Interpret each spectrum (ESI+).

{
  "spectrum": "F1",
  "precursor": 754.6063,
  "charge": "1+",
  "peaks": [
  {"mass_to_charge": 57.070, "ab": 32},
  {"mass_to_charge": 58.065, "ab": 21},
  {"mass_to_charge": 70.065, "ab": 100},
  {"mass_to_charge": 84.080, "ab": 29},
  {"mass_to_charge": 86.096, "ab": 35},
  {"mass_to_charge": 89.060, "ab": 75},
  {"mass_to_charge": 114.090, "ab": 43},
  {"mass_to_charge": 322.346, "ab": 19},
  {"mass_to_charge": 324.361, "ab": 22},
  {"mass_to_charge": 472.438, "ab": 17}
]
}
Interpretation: By mass alone: 89.060 C4H9O2+, 86.096 C5H12N+, 84.080 C5H10N+, 70.065 C4H8N+, 58.065 C3H8N+, 57.070 C4H9+. Candidate ion formulas, none certain: C44H85NO6P+ (score 0.48, explains 94%); C40H84NO11+ (score 0.10, explains 94%). tR 2.9 min.

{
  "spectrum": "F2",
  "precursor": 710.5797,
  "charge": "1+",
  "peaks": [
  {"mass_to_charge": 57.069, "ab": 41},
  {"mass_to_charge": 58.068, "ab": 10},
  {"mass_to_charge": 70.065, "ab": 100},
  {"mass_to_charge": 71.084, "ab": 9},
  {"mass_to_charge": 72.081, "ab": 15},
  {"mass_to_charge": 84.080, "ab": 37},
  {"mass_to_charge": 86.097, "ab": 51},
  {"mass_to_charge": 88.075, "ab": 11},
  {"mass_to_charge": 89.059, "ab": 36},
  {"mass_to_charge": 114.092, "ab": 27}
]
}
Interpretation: By mass alone: 89.059 C4H9O2+, 88.075 C4H10NO+, 86.097 C5H12N+, 84.080 C5H10N+, 72.081 C4H10N+, 71.084 C5H11+, 70.065 C4H8N+, 57.069 C4H9+. Candidate ion formulas, none certain: C42H81NO5P+ (score 0.15, explains 84%). tR 2.9 min.

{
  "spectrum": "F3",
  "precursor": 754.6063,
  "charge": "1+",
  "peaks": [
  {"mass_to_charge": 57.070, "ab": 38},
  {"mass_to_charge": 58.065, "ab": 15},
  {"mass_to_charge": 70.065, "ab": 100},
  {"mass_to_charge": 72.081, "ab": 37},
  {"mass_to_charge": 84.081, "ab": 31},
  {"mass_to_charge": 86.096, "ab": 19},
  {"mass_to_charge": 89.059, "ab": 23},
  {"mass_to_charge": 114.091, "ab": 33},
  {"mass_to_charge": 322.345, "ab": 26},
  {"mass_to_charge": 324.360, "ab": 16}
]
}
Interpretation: By mass alone: 89.059 C4H9O2+, 86.096 C5H12N+, 84.081 C5H10N+, 72.081 C4H10N+, 70.065 C4H8N+, 58.065 C3H8N+, 57.070 C4H9+. Candidate ion formulas, none certain: C44H85NO6P+ (score 0.37, explains 90%); C40H84NO11+ (score 0.09, explains 90%). tR 2.9 min.

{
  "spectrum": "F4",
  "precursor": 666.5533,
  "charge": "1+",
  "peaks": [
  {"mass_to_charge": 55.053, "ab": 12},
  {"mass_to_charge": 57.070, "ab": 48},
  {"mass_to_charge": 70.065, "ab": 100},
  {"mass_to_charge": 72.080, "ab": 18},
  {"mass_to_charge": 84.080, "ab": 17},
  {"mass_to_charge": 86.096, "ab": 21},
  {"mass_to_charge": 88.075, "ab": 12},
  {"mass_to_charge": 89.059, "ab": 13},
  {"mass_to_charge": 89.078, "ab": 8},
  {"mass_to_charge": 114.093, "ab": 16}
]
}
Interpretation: By mass alone: 114.093 C6H12NO+, 89.059 C4H9O2+, 88.075 C4H10NO+, 86.096 C5H12N+, 84.080 C5H10N+, 72.080 C4H10N+, 70.065 C4H8N+, 57.070 C4H9+, 55.053 C4H7+. Candidate ion formulas, none certain: C36H76NO9+ (score 0.13, explains 83%). tR 2.9 min.

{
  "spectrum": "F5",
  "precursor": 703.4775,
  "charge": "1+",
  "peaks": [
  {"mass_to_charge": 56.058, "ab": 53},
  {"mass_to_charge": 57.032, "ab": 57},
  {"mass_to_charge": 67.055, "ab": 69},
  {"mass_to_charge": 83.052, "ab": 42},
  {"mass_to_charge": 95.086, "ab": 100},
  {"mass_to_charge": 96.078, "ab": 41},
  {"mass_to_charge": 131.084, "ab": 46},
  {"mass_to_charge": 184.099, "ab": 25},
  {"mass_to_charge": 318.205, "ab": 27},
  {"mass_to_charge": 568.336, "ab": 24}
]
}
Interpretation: By mass alone: 95.086 C7H11+, 67.055 C5H7+, 57.032 C3H5O+. tR 2.9 min.

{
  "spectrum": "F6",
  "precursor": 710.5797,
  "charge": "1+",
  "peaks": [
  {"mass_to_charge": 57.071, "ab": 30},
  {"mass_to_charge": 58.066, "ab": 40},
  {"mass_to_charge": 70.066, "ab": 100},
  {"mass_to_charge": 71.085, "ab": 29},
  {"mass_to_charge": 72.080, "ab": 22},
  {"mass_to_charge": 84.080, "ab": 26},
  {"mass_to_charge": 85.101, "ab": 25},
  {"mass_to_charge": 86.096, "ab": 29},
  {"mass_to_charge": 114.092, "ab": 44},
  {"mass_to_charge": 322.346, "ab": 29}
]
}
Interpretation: By mass alone: 86.096 C5H12N+, 85.101 C6H13+, 84.080 C5H10N+, 72.080 C4H10N+, 71.085 C5H11+, 70.066 C4H8N+, 58.066 C3H8N+, 57.071 C4H9+. tR 2.9 min.

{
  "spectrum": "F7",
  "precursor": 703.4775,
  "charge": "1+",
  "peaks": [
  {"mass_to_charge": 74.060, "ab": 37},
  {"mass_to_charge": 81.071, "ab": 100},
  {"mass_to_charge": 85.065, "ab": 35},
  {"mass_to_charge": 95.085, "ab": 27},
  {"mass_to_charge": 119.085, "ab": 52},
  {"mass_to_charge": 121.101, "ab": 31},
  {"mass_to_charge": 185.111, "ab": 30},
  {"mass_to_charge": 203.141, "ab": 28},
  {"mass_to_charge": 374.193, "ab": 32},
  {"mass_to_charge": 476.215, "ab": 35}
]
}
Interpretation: By mass alone: 121.101 C9H13+, 81.071 C6H9+, 74.060 C3H8NO+. tR 2.9 min.

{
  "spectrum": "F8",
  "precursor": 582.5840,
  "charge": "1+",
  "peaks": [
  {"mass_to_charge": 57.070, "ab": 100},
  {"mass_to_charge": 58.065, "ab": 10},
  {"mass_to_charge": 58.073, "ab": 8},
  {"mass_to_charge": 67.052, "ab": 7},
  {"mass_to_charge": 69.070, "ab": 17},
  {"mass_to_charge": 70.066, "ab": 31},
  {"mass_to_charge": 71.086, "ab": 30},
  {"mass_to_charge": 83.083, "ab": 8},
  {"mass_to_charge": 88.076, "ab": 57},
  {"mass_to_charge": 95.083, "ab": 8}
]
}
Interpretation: By mass alone: 88.076 C4H10NO+, 71.086 C5H11+, 70.066 C4H8N+, 69.070 C5H9+, 58.065 C3H8N+, 57.070 C4H9+. Candidate ion formulas, none certain: C37H76NO3+ (score 0.41, explains 74%). tR 2.9 min.

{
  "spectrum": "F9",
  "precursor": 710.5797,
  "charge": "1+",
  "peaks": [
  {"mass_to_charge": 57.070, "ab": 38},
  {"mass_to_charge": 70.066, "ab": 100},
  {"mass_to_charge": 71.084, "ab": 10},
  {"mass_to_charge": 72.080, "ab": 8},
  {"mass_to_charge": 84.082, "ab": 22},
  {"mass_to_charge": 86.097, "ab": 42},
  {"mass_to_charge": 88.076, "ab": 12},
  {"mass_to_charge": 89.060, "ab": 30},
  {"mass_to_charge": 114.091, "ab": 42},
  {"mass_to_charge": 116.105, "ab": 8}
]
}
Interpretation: By mass alone: 89.060 C4H9O2+, 88.076 C4H10NO+, 86.097 C5H12N+, 84.082 C5H10N+, 72.080 C4H10N+, 71.084 C5H11+, 70.066 C4H8N+, 57.070 C4H9+. Candidate ion formulas, none certain: C42H81NO5P+ (score 0.15, explains 93%). tR 2.9 min.

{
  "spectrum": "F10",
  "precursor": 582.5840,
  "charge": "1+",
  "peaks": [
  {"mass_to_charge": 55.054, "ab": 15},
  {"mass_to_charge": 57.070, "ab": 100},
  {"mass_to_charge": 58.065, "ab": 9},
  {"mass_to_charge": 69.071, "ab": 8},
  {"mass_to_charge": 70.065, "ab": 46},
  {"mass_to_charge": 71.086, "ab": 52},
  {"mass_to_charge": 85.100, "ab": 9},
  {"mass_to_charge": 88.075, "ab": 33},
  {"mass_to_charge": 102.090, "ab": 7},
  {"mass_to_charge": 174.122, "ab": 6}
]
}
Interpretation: By mass alone: 88.075 C4H10NO+, 85.100 C6H13+, 71.086 C5H11+, 70.065 C4H8N+, 69.071 C5H9+, 58.065 C3H8N+, 57.070 C4H9+, 55.054 C4H7+. Candidate ion formulas, none certain: C37H76NO3+ (score 0.38, explains 83%). tR 2.9 min.

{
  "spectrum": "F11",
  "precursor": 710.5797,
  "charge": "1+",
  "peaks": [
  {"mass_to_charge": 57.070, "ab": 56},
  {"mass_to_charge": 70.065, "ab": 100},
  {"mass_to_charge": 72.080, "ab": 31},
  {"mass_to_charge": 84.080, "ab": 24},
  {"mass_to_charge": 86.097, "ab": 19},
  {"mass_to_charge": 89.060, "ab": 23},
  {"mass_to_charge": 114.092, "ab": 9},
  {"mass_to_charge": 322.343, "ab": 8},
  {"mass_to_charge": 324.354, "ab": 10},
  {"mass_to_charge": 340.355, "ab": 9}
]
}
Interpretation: By mass alone: 89.060 C4H9O2+, 86.097 C5H12N+, 84.080 C5H10N+, 72.080 C4H10N+, 70.065 C4H8N+, 57.070 C4H9+. Candidate ion formulas, none certain: C42H81NO5P+ (score 0.14, explains 89%). tR 2.9 min.

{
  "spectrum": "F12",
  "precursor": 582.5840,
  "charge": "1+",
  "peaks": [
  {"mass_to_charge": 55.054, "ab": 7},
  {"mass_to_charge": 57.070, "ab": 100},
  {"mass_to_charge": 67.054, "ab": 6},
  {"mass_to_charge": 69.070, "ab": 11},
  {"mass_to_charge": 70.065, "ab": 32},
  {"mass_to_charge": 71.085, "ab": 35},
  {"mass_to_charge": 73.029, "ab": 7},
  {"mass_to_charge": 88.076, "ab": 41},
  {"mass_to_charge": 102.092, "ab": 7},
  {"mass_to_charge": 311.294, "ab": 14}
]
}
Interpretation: By mass alone: 88.076 C4H10NO+, 73.029 C3H5O2+, 71.085 C5H11+, 70.065 C4H8N+, 69.070 C5H9+, 57.070 C4H9+, 55.054 C4H7+. Candidate ion formulas, none certain: C37H76NO3+ (score 0.41, explains 84%). tR 2.9 min.

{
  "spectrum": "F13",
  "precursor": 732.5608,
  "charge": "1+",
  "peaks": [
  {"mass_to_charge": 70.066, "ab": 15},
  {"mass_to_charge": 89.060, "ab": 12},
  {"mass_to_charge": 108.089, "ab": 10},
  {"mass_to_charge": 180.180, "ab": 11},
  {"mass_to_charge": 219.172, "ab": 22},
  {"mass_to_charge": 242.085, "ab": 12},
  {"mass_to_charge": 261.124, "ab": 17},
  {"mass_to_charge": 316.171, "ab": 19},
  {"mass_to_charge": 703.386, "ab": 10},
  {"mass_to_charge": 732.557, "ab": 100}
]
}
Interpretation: By mass alone: 89.060 C4H9O2+, 70.066 C4H8N+. Candidate ion formulas, none certain: C40H78NO10+ (score 0.27, explains 68%). tR 2.9 min.

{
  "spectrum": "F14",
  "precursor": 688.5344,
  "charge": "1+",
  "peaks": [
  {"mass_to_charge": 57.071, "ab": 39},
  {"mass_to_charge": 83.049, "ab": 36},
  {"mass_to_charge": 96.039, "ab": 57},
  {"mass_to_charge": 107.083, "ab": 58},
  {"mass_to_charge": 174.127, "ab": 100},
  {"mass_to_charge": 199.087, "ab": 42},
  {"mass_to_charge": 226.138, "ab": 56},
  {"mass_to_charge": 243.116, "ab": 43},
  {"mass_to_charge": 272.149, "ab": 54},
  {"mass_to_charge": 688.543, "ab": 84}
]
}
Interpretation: By mass alone: 57.071 C4H9+. tR 2.9 min.

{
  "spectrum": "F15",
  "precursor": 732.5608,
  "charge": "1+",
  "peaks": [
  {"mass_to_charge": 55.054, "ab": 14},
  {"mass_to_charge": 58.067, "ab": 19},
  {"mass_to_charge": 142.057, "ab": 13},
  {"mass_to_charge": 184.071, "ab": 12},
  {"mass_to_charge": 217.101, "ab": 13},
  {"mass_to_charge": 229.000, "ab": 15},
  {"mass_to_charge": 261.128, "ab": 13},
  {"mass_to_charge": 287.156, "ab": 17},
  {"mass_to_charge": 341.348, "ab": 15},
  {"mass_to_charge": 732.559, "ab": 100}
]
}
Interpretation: By mass alone: 55.054 C4H7+. tR 2.9 min.

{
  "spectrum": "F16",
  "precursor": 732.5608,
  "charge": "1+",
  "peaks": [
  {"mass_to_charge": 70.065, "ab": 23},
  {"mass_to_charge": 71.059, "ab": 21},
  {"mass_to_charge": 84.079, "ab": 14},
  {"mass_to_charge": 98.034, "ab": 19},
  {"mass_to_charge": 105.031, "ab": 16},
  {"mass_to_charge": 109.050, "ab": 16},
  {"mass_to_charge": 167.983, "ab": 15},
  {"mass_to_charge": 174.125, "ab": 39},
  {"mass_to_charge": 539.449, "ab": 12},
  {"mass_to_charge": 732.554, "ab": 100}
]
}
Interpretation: A weak lead: HexCer 34:1;O4, C40H77NO10, [M+H]+. This spectrum alone may not be enough to confirm it. tR 2.9 min.
Peaks:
  70.065 = C4H8N+
  109.050 = C3H9O4+
  732.554 = C40H78NO10+ (precursor)

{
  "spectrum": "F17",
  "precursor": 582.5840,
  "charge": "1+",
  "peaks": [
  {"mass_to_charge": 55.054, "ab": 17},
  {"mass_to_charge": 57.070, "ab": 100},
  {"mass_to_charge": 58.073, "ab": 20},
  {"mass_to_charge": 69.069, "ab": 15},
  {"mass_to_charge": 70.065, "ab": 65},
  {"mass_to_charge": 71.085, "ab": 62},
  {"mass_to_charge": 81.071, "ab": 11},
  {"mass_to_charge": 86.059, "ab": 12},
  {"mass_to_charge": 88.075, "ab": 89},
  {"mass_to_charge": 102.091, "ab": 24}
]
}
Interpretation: By mass alone: 88.075 C4H10NO+, 86.059 C4H8NO+, 81.071 C6H9+, 71.085 C5H11+, 70.065 C4H8N+, 69.069 C5H9+, 57.070 C4H9+, 55.054 C4H7+. Candidate ion formulas, none certain: C37H76NO3+ (score 0.37, explains 79%). tR 2.9 min.

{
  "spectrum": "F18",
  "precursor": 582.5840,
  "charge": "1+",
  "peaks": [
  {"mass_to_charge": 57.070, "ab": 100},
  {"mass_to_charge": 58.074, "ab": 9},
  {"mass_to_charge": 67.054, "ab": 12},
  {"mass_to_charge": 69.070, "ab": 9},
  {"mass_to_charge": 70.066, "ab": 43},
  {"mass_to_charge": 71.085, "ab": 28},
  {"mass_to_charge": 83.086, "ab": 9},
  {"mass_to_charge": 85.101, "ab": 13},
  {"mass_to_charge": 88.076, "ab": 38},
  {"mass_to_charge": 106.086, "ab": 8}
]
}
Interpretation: By mass alone: 106.086 C4H12NO2+, 88.076 C4H10NO+, 85.101 C6H13+, 83.086 C6H11+, 71.085 C5H11+, 70.066 C4H8N+, 69.070 C5H9+, 67.054 C5H7+, 57.070 C4H9+. Candidate ion formulas, none certain: C37H76NO3+ (score 0.40, explains 84%). tR 3.0 min.

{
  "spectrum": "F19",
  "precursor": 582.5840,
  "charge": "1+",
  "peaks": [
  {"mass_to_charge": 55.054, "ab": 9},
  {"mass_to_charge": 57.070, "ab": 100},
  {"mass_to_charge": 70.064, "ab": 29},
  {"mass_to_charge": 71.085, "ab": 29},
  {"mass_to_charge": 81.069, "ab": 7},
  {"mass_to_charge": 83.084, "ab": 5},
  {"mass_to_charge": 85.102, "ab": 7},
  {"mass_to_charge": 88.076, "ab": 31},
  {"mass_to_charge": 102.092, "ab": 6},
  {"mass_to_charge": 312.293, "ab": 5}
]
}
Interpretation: By mass alone: 88.076 C4H10NO+, 85.102 C6H13+, 71.085 C5H11+, 70.064 C4H8N+, 57.070 C4H9+, 55.054 C4H7+. Candidate ion formulas, none certain: C37H76NO3+ (score 0.34, explains 74%). tR 3.0 min.

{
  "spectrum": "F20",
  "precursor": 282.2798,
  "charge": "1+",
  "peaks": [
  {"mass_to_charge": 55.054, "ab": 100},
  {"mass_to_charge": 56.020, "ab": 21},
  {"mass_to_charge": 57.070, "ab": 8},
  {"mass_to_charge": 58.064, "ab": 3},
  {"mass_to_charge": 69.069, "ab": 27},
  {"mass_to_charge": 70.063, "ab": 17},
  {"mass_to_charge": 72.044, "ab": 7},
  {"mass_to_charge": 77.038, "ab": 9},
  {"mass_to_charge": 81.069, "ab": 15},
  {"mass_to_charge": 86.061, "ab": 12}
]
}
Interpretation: Ion C18H36NO+, likely [M+H]+ of C18H35NO; structure open. tR 3.0 min.
Peaks:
  55.054 = C4H7+
  57.070 = C4H9+
  69.069 = C5H9+
  72.044 = C3H6NO+
  77.038 = C6H5+
  81.069 = C6H9+
  86.061 = C4H8NO+

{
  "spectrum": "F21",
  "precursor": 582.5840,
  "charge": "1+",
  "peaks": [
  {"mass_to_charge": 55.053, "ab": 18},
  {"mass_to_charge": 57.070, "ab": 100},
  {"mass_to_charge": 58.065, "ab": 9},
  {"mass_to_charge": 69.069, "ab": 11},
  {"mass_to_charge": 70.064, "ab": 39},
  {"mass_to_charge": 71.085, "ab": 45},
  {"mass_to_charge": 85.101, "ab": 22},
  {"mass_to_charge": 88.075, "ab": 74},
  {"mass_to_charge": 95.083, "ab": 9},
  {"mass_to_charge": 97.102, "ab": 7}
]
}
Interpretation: By mass alone: 97.102 C7H13+, 88.075 C4H10NO+, 85.101 C6H13+, 71.085 C5H11+, 70.064 C4H8N+, 69.069 C5H9+, 58.065 C3H8N+, 57.070 C4H9+, 55.053 C4H7+. Candidate ion formulas, none certain: C37H76NO3+ (score 0.38, explains 76%). tR 3.0 min.

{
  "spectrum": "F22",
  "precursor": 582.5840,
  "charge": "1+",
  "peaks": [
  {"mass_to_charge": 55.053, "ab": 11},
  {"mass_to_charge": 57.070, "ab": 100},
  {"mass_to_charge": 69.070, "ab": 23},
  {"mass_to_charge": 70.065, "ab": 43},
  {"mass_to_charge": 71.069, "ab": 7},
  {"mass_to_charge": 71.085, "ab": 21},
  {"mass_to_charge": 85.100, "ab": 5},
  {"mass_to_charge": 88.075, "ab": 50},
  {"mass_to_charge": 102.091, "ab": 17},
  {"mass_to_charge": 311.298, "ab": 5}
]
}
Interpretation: By mass alone: 88.075 C4H10NO+, 71.085 C5H11+, 70.065 C4H8N+, 69.070 C5H9+, 57.070 C4H9+, 55.053 C4H7+. Candidate ion formulas, none certain: C37H76NO3+ (score 0.42, explains 82%). tR 3.0 min.

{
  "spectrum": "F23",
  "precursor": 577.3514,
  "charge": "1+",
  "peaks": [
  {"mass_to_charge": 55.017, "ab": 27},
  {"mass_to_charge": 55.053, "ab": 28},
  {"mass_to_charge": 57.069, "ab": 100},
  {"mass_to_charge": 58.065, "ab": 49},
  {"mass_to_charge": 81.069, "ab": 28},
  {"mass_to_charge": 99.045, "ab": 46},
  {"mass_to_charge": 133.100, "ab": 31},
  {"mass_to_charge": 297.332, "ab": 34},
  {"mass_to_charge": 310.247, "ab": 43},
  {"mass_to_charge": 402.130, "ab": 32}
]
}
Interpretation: By mass alone: 58.065 C3H8N+, 57.069 C4H9+, 55.053 C4H7+, 55.017 C3H3O+. tR 3.0 min.

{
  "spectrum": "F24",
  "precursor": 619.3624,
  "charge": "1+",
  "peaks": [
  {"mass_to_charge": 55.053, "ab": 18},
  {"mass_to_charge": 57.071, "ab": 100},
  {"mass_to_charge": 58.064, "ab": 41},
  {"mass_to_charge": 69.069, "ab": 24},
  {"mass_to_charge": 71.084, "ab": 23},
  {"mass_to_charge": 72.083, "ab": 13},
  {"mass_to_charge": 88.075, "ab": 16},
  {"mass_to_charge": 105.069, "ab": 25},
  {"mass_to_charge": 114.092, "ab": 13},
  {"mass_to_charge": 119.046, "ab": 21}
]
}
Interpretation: By mass alone: 88.075 C4H10NO+, 71.084 C5H11+, 69.069 C5H9+, 58.064 C3H8N+, 57.071 C4H9+, 55.053 C4H7+. tR 3.0 min.

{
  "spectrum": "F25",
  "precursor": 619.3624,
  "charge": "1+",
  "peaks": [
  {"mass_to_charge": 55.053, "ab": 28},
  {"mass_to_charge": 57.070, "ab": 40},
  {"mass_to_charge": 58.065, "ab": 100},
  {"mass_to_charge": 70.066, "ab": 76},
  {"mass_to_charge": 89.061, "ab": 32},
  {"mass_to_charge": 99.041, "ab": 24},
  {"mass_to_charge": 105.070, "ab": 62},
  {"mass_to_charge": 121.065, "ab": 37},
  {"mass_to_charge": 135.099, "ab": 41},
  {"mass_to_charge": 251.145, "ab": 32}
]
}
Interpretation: By mass alone: 70.066 C4H8N+, 58.065 C3H8N+, 57.070 C4H9+, 55.053 C4H7+. tR 3.0 min.

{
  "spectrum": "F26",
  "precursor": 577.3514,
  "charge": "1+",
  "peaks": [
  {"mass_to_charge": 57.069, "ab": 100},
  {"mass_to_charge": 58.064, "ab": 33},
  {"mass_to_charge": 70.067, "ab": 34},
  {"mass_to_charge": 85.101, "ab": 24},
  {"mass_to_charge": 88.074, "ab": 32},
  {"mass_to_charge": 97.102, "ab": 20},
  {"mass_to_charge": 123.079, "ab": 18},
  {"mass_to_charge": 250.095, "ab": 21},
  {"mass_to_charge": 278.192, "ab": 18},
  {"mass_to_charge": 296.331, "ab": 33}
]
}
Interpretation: By mass alone: 97.102 C7H13+, 88.074 C4H10NO+, 85.101 C6H13+, 58.064 C3H8N+, 57.069 C4H9+. tR 3.0 min.

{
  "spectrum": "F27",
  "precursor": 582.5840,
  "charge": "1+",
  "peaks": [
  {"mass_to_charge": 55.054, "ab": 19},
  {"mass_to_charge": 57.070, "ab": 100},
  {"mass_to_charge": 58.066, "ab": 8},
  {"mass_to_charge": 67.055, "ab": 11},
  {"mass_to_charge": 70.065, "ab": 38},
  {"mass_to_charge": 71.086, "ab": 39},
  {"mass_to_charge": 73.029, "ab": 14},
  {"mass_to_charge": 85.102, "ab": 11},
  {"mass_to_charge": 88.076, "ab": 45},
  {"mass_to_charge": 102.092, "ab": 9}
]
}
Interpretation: By mass alone: 88.076 C4H10NO+, 85.102 C6H13+, 73.029 C3H5O2+, 71.086 C5H11+, 70.065 C4H8N+, 67.055 C5H7+, 58.066 C3H8N+, 57.070 C4H9+, 55.054 C4H7+. Candidate ion formulas, none certain: C37H76NO3+ (score 0.37, explains 87%). tR 3.1 min.

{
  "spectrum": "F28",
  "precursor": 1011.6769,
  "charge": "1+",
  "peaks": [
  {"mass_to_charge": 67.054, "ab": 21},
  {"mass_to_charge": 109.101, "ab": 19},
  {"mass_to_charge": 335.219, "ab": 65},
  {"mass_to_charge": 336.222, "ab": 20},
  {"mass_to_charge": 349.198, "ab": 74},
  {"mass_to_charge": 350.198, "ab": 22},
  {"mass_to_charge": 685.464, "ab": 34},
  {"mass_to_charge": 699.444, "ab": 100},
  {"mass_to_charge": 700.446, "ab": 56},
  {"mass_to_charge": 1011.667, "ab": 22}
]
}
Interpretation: Best ion formula, uncertain: C57H96NaO13+. tR 3.1 min.
Peaks:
  67.054 = C5H7+
  109.101 = C8H13+
  1011.667 = C57H96NaO13+ (precursor)

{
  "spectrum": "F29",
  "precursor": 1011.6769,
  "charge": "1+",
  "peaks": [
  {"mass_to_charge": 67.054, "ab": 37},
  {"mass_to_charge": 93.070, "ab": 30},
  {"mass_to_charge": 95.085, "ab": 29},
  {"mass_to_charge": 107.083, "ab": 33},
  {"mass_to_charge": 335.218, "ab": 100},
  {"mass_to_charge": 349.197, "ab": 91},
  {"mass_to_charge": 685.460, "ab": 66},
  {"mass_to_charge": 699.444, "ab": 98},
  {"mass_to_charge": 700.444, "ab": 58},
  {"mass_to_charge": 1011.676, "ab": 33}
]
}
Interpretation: Best ion formula, uncertain: C57H96NaO13+. tR 3.1 min.
Peaks:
  67.054 = C5H7+
  93.070 = C7H9+
  95.085 = C7H11+
  1011.676 = C57H96NaO13+ (precursor)

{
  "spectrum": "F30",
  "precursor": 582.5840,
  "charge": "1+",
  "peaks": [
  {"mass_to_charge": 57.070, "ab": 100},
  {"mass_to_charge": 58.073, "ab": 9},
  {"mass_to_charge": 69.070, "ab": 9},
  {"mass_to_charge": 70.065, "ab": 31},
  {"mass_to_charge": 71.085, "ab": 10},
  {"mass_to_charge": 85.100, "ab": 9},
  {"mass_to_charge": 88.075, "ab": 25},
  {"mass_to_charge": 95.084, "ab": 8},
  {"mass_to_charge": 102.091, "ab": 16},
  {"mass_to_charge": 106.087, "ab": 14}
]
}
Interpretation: By mass alone: 106.087 C4H12NO2+, 88.075 C4H10NO+, 85.100 C6H13+, 71.085 C5H11+, 70.065 C4H8N+, 69.070 C5H9+, 57.070 C4H9+. Candidate ion formulas, none certain: C37H76NO3+ (score 0.27, explains 81%). tR 3.1 min.

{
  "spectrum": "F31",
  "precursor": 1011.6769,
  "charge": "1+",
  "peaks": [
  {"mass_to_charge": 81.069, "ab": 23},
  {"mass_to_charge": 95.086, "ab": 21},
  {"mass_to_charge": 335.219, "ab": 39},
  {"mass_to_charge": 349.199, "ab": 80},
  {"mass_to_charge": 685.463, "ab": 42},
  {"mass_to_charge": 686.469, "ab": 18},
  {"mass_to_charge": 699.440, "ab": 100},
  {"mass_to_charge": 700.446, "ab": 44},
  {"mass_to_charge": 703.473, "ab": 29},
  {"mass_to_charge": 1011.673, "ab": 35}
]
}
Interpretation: Best ion formula, uncertain: C57H96NaO13+. tR 3.1 min.
Peaks:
  95.086 = C7H11+
  1011.673 = C57H96NaO13+ (precursor)

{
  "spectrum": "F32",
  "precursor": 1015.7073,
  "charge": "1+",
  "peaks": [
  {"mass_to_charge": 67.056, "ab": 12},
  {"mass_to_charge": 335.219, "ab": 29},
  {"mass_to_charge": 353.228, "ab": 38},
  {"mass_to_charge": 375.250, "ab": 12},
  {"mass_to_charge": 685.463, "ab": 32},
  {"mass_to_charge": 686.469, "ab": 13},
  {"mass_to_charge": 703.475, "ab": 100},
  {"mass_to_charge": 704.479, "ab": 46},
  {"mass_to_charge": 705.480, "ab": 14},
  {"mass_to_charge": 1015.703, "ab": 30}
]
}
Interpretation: Best ion formula, uncertain: C57H100NaO13+. tR 3.2 min.

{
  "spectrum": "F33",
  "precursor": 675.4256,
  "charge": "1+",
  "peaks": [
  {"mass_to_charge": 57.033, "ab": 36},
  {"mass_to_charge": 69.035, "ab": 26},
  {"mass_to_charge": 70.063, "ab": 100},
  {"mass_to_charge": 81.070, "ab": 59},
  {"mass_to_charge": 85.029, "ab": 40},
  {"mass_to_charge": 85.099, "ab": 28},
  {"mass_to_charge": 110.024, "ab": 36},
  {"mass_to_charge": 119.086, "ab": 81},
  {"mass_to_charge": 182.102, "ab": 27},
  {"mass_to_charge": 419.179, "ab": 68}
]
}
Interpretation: By mass alone: 119.086 C9H11+, 110.024 C5H4NO2+, 85.029 C4H5O2+, 81.070 C6H9+, 70.063 C4H8N+, 69.035 C4H5O+, 57.033 C3H5O+. tR 3.2 min.

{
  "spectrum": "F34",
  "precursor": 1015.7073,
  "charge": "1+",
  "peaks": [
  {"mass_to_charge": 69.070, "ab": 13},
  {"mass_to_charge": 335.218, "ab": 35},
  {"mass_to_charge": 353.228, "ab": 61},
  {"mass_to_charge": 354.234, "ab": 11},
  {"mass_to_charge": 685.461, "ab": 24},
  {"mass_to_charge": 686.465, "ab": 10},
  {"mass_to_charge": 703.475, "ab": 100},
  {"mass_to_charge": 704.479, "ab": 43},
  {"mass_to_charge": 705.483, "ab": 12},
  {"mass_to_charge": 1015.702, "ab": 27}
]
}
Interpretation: Best ion formula, uncertain: C57H100NaO13+. tR 3.2 min.
Peaks:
  69.070 = C5H9+
  1015.702 = C57H100NaO13+ (precursor)

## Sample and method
Species: Antarctic bacteria
MS platform: Agilent QTOF
Data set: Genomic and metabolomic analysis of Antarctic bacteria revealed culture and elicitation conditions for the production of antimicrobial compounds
